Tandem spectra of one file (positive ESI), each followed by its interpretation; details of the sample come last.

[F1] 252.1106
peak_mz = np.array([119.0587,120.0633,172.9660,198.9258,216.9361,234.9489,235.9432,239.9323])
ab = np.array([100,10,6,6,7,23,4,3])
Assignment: No annotation. RT 0.5 min.

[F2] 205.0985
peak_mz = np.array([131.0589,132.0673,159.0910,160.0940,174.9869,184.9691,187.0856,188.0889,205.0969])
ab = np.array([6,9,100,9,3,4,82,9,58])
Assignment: Tentatively 4-(1H-benzimidazol-2-yl)butanoic acid, O=C(O)CCCc1nc2ccccc2[nH]1 or a related isomer (C11H12N2O2, [M+H]+). Class: Benzimidazoles. Confidence 0.51. RT 1.5 min.
Assigned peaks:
- 205.0969 C11H13N2O2+ (precursor)
- 187.0856 C11H11N2O+
- 159.0910 C10H11N2+
- 131.0589 C8H7N2+
Structure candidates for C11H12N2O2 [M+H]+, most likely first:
- 4-(1H-benzimidazol-2-yl)butanoic acid, O=C(O)CCCc1nc2ccccc2[nH]1: 0.37
- 4-(1H-pyrrolo[3,2-c]pyridin-4-yl)butanoic acid, O=C(O)CCCc1nccc2[nH]ccc12: 0.09
- something else: 0.54

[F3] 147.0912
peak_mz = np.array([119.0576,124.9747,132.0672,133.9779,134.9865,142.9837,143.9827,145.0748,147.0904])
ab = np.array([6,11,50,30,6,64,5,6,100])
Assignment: Composition C9H11N2+; not identified further. RT 2.5 min.

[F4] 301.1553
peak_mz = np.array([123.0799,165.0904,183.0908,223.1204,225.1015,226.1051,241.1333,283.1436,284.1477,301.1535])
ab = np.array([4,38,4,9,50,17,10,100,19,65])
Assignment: C17H21N2O3+; most likely C17H20N2O3 as [M+H]+. No structure assigned. Confidence 0.86. RT 3.1 min.
Assigned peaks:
- 301.1535 C17H21N2O3+ (precursor)
- 283.1436 C17H19N2O2+
- 241.1333 C15H17N2O+
- 225.1015 C14H13N2O+
- 183.0908 C12H11N2+
- 165.0904 C10H13O2+

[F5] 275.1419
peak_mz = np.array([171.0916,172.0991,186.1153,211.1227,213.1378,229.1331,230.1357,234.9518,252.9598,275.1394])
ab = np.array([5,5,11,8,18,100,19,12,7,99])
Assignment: Tentative composition C15H19N2O3+. Confidence 0.66. RT 3.7 min.
Assigned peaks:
- 275.1394 C15H19N2O3+ (precursor)
- 229.1331 C14H17N2O+
- 213.1378 C14H17N2+
- 211.1227 C14H15N2+
- 171.0916 C11H11N2+
